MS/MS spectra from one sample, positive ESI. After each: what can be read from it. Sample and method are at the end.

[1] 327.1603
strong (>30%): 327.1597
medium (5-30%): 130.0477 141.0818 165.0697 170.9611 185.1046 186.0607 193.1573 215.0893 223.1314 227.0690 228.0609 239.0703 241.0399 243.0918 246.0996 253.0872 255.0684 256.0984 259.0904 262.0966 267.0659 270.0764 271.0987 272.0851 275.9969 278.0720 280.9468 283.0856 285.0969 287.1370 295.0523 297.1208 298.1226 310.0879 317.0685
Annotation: Tentative composition C20H23O4+. A better scan would help confirm this. Observed at 5.1 min.

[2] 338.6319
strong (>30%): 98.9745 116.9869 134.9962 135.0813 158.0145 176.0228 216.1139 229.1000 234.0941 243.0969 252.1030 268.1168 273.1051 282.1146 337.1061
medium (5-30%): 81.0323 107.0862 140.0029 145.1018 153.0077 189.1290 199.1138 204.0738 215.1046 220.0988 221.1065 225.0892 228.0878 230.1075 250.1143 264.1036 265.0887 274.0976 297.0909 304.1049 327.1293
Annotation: Fragments with one fitting formula: 107.0862 C8H11+. Formula: undetermined. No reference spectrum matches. Observed at 5.3 min.

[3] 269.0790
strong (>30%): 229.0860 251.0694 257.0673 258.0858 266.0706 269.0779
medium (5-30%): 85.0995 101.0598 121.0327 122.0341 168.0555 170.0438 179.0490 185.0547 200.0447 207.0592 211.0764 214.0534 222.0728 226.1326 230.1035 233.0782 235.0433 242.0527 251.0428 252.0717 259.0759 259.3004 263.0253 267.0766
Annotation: Tentative composition C14H14NaO4+. A better scan would help confirm this. Some main peaks are unassigned, so the spectrum may be mixed. Observed at 5.4 min.

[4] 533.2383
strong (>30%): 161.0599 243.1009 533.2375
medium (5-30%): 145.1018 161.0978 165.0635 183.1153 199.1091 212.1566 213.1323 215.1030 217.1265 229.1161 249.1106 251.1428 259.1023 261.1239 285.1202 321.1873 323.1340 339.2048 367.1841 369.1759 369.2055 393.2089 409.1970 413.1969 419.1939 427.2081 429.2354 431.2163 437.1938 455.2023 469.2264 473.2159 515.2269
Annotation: Tentative composition C28H37O10+. Confidence 0.58. Observed at 5.0 min.
Fragment ions: 533.2375 = C28H37O10+ (precursor) | 515.2269 = C28H35O9+ loss of H2O | 473.2159 = C26H33O8+ loss of C2H4O2 | 469.2264 = C27H33O7+ loss of CH2O2 + H2O | 437.1938 = C26H29O6+ loss of C2H8O4 | 419.1939 = C19H31O10+ | 413.1969 = C24H29O6+ | 393.2089 = C25H29O4+ | 369.2055 = C23H29O4+ | 369.1759 = C15H29O10+ | 323.1340 = C13H23O9+ | 321.1873 = C22H25O2+ | 285.1202 = C10H21O9+ | 259.1023 = C8H19O9+ | 251.1428 = C18H19O+ | 249.1106 = C14H17O4+ | 243.1009 = C15H15O3+ | 161.0978 = C11H13O+ | 161.0599 = C10H9O2+ | 145.1018 = C11H13+

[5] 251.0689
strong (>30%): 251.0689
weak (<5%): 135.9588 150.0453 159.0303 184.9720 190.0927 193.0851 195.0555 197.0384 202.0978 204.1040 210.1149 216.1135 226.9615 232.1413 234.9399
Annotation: Tentative composition C14H12NaO3+. A better scan would help confirm this. Observed at 5.3 min.

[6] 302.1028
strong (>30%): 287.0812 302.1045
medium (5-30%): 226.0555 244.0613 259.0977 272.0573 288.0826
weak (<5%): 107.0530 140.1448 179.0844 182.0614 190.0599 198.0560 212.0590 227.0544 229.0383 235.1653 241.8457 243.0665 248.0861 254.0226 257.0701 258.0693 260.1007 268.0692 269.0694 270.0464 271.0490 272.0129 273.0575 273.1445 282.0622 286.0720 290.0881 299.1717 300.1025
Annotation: Ion C16H16NO5+, likely [M+H]+ of C16H15NO5; structure open. Confidence 0.84. Observed at 5.1 min.
Fragment ions: 286.0720 = C15H12NO5+ loss of CH4 | 272.0573 = C14H10NO5+ loss of C2H6 | 259.0977 = C15H15O4+ loss of HNCO | 244.0613 = C13H10NO4+ loss of C3H6O | 182.0614 = C12H8NO+

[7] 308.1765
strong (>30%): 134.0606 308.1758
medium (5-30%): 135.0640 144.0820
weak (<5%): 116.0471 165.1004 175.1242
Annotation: [M+H]+ of C19H21N3O, probably Evodiamide, CNc1ccccc1C(=O)N(C)CCc1c[nH]c2ccccc12. Confidence 0.74. Observed at 5.2 min.
Possible structures for C19H21N3O [M+H]+ (probability): 74% Evodiamide, CNc1ccccc1C(=O)N(C)CCc1c[nH]c2ccccc12 | 26% none of these
Fragment ions: 308.1758 = C19H22N3O+ (precursor) | 144.0820 = C10H10N+ (*CCc1c[nH]c2ccccc12) | 134.0606 = C8H8NO+ (*C(=O)c1ccccc1NC)

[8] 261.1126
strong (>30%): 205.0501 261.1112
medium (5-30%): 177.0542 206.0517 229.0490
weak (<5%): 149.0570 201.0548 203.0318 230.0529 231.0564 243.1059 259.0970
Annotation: Ion C15H17O4+, likely [M+H]+ of C15H16O4; structure open. A better scan would help confirm this. Confidence 0.74. Observed at 5.3 min.
Fragment ions: 261.1112 = C15H17O4+ (precursor) | 205.0501 = C11H9O4+ loss of C4H8 | 177.0542 = C10H9O3+ loss of C5H8O

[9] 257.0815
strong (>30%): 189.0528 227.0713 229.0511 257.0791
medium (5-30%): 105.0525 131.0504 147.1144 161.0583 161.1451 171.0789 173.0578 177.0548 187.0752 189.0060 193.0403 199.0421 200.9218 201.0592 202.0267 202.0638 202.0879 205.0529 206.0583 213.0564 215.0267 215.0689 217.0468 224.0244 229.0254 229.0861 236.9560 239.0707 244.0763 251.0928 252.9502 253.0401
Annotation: Composition C15H13O4+; not identified further. Observed at 5.1 min.

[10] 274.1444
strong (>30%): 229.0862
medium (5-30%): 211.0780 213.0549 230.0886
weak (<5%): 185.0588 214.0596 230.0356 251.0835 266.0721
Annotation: Tentative composition C16H20NO3+. A better scan would help confirm this. Confidence 0.80. Observed at 5.4 min.
Fragment ions: 229.0862 = C14H13O3+ loss of C2H7N | 185.0588 = C12H9O2+ loss of C4H11NO

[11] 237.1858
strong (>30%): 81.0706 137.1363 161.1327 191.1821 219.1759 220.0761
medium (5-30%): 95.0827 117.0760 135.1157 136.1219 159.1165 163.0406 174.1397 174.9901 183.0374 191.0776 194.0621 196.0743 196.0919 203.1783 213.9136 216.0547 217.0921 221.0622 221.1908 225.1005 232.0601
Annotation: Composition C15H25O2+; not identified further. Observed at 5.2 min.

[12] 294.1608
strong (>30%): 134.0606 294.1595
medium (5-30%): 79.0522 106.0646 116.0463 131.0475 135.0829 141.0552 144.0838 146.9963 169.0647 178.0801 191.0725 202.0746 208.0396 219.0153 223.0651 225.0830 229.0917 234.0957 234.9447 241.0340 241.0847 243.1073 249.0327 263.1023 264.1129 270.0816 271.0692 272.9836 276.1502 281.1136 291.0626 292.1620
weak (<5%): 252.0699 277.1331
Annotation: Ion C18H20N3O+, likely [M+H]+ of C18H19N3O; structure open. Confidence 0.84. Observed at 5.3 min.
Possible structures for C18H19N3O [M+H]+ (probability): 34% N-[2-(1H-indol-3-yl)ethyl]-2-(methylamino)benzamide, CNc1ccccc1C(=O)NCCc1c[nH]c2ccccc12 | 5% N-[2-(1H-indol-2-yl)ethyl]-2-(methylamino)benzamide, CNc1ccccc1C(=O)NCCc1cc2ccccc2[nH]1 | 61% none of these
Fragment ions: 294.1595 = C18H20N3O+ (precursor) | 276.1502 = C18H18N3+ loss of H2O | 264.1129 = C16H14N3O+ loss of C2H6 | 169.0647 = C12H9O+ | 134.0606 = C8H8NO+ | 106.0646 = C7H8N+

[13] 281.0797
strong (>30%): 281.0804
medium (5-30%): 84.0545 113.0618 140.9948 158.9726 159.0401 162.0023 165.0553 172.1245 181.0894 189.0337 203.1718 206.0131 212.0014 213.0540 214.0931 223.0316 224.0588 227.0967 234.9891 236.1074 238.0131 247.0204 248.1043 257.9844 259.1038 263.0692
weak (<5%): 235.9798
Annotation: Composition C15H14NaO4+; not identified further. Another ion of the same compound would help confirm this. Observed at 5.1 min.

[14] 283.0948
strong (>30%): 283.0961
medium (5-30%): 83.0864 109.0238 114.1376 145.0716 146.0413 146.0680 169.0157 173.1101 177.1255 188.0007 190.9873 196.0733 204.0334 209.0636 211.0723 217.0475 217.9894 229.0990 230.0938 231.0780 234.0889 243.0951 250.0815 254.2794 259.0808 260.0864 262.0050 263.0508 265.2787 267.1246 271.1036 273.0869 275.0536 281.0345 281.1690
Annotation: Composition C15H16NaO4+; not identified further. Another ion of the same compound would help confirm this. Observed at 5.3 min.

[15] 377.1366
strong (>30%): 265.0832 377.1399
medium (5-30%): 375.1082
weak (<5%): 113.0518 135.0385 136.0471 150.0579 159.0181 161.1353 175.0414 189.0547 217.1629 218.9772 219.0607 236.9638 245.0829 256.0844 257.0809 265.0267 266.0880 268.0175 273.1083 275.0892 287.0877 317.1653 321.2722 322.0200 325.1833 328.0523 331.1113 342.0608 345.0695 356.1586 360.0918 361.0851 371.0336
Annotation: Ion C21H22NaO5+, likely [M+Na]+ of C21H22O5; structure open. A better scan would help confirm this. Confidence 0.83. Observed at 5.3 min.
Fragment ions: 377.1399 = C21H22NaO5+ (precursor) | 275.0892 = C13H16NaO5+ | 265.0832 = C15H14NaO3+

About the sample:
Organism or sample type: Citrus sinensis
Instrument: maXis 4G
Study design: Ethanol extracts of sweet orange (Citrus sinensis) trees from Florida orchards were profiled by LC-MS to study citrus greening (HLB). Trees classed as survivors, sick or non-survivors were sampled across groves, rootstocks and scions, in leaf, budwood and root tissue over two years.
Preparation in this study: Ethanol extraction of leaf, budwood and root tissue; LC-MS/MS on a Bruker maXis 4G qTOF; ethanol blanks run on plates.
Sample: disease rating: 3.5; health: Sick; genotype: rootstock Sour Orange; extract: ethanol; strain: Parson Brown scion; material: Roots; setting: orchard grove
Title: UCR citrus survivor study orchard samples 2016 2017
